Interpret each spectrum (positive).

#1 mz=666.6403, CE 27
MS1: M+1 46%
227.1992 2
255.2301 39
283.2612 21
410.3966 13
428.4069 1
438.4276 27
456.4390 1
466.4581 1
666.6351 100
Tentative composition C42H84NO4+. It comes off at 852 s.
Ranked candidates for C42H83NO4 [M+H]+: 0.30 heptadecan-9-yl 8-[(6-oxo-6-undecoxyhexyl)amino]octanoate, CCCCCCCCCCCOC(=O)CCCCCNCCCCCCCC(=O)OC(CCCCCCCC)CCCCCCCC | 0.06 nonyl 8-[(8-heptadecan-9-yloxy-8-oxooctyl)amino]octanoate, CCCCCCCCCOC(=O)CCCCCCCNCCCCCCCC(=O)OC(CCCCCCCC)CCCCCCCC | 0.64 something else

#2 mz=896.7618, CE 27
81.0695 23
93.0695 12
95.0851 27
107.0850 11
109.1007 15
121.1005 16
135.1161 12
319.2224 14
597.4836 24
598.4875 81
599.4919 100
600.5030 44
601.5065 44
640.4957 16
Tentative composition C57H102NO6+. Likely class: Glycerolipids. A better scan would help confirm this. It comes off at 853 s.

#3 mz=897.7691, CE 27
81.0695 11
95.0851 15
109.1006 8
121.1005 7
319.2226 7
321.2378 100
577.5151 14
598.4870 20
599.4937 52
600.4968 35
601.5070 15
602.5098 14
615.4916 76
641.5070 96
Tentative composition C56H101N2O6+. Another ion of the same compound would help confirm this. It comes off at 854 s.

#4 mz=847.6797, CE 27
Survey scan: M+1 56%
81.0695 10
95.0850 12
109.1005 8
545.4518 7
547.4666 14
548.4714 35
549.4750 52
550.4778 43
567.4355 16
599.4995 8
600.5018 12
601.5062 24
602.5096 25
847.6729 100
Composition C53H92NaO6+; not identified further. A better scan would help confirm this. It comes off at 854 s.

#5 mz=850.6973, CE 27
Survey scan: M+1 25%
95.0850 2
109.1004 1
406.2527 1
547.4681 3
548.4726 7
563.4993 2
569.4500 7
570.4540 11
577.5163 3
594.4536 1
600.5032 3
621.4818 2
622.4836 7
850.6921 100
Tentative composition C53H94NaO6+. It comes off at 865 s.

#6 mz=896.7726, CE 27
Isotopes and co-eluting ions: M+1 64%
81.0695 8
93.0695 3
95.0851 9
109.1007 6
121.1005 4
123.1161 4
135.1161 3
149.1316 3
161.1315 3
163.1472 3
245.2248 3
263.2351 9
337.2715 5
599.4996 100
Tentative composition C57H102NO6+. It comes off at 872 s.

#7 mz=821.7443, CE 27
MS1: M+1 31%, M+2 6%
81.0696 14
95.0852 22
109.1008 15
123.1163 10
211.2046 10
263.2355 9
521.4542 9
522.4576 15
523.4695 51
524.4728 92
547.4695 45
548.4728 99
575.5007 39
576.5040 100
Tentative composition C51H98NO6+. It comes off at 872 s.

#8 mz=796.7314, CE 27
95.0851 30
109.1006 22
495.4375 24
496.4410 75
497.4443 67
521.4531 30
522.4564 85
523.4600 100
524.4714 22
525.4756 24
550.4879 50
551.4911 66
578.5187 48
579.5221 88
Tentative composition C49H98NO6+. A better scan would help confirm this. It comes off at 875 s.

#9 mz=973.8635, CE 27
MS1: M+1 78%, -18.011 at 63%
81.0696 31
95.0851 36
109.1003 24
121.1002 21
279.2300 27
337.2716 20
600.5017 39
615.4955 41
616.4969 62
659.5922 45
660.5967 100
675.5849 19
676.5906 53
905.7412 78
Composition C61H114NO7+; not identified further. The selected precursor is its M+1 isotope peak. It comes off at 884 s.

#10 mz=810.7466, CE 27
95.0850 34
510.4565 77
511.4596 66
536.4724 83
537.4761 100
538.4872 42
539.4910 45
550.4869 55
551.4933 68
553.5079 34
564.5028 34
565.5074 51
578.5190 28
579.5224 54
Tentative composition C50H100NO6+. A better scan would help confirm this. It comes off at 885 s.

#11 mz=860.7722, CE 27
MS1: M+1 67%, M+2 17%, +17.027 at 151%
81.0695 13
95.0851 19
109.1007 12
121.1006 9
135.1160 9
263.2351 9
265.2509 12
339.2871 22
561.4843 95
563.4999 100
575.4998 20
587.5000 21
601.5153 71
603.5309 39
Tentative composition C54H102NO6+. It comes off at 889 s.

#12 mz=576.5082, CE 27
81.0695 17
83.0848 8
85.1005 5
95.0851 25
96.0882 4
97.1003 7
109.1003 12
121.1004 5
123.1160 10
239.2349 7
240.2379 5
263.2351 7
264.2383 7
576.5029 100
Tentative composition C37H67O4+. It comes off at 899 s.

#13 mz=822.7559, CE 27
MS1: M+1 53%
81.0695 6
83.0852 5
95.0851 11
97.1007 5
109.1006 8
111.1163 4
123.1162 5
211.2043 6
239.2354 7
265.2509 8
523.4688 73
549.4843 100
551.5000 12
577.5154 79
Likely formula C51H96O6 ([M+NH4]+, ion C51H100NO6+). A better scan would help confirm this. It comes off at 899 s.

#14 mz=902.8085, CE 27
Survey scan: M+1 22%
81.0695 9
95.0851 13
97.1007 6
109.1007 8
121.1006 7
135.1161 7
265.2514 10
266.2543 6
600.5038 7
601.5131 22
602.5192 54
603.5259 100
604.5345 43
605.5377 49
Composition C57H108NO6+; not identified further. Likely class: Glycerolipids. A better scan would help confirm this. It comes off at 901 s.

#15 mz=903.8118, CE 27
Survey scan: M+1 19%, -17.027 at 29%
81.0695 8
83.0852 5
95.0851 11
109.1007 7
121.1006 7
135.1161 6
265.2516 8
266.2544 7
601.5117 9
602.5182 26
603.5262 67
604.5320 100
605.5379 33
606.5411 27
Composition C57H108NO6+; not identified further. The selected precursor is its M+1 isotope peak. It comes off at 901 s.

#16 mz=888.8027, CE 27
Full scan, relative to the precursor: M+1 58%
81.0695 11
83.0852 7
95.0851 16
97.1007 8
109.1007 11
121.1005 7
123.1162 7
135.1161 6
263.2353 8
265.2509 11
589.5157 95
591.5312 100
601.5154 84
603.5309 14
Tentative composition C56H106NO6+. It comes off at 903 s.

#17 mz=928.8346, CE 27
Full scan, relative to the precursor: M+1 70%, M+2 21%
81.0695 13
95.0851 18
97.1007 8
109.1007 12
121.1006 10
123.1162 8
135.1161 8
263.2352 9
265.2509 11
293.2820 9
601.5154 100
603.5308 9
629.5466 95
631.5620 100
Tentative composition C59H110NO6+. It comes off at 906 s.

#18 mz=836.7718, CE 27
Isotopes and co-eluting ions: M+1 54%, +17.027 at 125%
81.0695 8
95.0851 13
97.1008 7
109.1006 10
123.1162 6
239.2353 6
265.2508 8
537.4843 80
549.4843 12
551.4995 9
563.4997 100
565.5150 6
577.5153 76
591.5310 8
Tentative composition C52H102NO6+. It comes off at 906 s.

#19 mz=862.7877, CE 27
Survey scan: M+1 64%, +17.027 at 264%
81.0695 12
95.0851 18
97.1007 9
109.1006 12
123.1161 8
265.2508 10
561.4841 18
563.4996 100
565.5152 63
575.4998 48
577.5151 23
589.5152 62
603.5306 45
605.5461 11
Tentative composition C54H104NO6+. It comes off at 910 s.

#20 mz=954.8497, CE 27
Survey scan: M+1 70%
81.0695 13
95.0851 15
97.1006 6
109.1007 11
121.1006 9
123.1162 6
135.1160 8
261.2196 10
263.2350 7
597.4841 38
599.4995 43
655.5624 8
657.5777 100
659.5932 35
Tentative composition C61H112NO6+. It comes off at 919 s.

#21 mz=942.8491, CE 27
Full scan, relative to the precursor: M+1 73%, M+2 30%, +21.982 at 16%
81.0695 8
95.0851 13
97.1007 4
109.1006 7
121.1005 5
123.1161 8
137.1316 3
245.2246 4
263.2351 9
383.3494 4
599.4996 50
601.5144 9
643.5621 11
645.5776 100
Tentative composition C60H112NO6+. It comes off at 919 s.

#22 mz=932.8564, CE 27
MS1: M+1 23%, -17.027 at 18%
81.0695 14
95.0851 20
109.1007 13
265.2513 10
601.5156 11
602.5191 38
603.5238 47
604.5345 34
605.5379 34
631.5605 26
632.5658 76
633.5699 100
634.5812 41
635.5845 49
Composition C59H114NO6+; not identified further. Likely class: Glycerolipids. A better scan would help confirm this. It comes off at 922 s.

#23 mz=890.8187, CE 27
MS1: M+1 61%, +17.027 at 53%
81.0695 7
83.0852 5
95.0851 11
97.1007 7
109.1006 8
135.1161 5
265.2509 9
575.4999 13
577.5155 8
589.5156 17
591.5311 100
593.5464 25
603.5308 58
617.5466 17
Likely formula C56H104O6 ([M+NH4]+, ion C56H108NO6+). A better scan would help confirm this. It comes off at 923 s.

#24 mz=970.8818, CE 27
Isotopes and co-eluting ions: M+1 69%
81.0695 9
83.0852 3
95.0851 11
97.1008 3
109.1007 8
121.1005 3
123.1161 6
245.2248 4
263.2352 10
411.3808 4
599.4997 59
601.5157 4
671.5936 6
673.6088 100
Tentative composition C62H116NO6+. It comes off at 935 s.

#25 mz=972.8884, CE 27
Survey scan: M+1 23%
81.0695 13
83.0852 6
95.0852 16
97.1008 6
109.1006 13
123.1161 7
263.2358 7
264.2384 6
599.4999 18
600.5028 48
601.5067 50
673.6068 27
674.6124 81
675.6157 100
Composition C62H118NO6+; not identified further. A better scan would help confirm this. It comes off at 937 s.

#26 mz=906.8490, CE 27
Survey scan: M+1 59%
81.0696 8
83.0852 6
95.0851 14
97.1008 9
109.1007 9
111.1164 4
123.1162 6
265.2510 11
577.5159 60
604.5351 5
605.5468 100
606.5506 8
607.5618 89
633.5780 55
Tentative composition C57H112NO6+. It comes off at 947 s.

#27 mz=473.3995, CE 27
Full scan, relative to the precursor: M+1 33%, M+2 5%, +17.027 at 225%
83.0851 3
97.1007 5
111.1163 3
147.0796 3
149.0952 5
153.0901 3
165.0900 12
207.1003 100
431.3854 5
Likely alpha-TOCHOPHERYL ACETATE, CC(=O)Oc1c(C)c(C)c2c(c1C)CCC(C)(CCCC(C)CCCC(C)CCCC(C)C)O2 or a close isomer (C31H52O3, [M+H]+). It comes off at 951 s.
Ranked candidates for C31H52O3 [M+H]+: 0.70 alpha-TOCHOPHERYL ACETATE, CC(=O)Oc1c(C)c(C)c2c(c1C)CCC(C)(CCCC(C)CCCC(C)CCCC(C)C)O2 | 0.30 something else

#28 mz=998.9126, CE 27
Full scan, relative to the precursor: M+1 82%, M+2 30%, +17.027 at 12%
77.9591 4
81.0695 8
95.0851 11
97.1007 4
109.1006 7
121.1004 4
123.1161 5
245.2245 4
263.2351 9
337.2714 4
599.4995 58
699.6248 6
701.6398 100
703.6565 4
Tentative composition C64H120NO6+. It comes off at 955 s.

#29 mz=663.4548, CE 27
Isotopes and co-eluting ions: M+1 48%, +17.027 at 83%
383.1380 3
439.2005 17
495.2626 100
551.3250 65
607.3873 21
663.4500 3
Likely Tris(2,4-di-tert-butylphenyl)phosphate, CC(C)(C)c1ccc(OP(=O)(Oc2ccc(C(C)(C)C)cc2C(C)(C)C)Oc2ccc(C(C)(C)C)cc2C(C)(C)C)c(C(C)(C)C)c1 or a close isomer (C42H63O4P, [M+H]+). It comes off at 955 s.
Ranked candidates for C42H63O4P [M+H]+: 0.40 Tris(2,4-di-tert-butylphenyl)phosphate, CC(C)(C)c1ccc(OP(=O)(Oc2ccc(C(C)(C)C)cc2C(C)(C)C)Oc2ccc(C(C)(C)C)cc2C(C)(C)C)c(C(C)(C)C)c1 | 0.04 tris(3,5-ditert-butylphenyl) phosphate, CC(C)(C)c1cc(OP(=O)(Oc2cc(C(C)(C)C)cc(C(C)(C)C)c2)Oc2cc(C(C)(C)C)cc(C(C)(C)C)c2)cc(C(C)(C)C)c1 | 0.56 something else

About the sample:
Source: Helicoverpa armigera
Mass spectrometer: Thermo Fusion Tribrid Orbitrap
Run details: method: positive mode; time: mid response (12-24 h); medium: artificial diet; material: whole larvae; treatment: artificial diet with rCanPI-7 protease inhibitor; chromatography: Reversed phase; ACQUITY UPLC HSS T3 (100 x 2.1mm,1.8um)
Dataset: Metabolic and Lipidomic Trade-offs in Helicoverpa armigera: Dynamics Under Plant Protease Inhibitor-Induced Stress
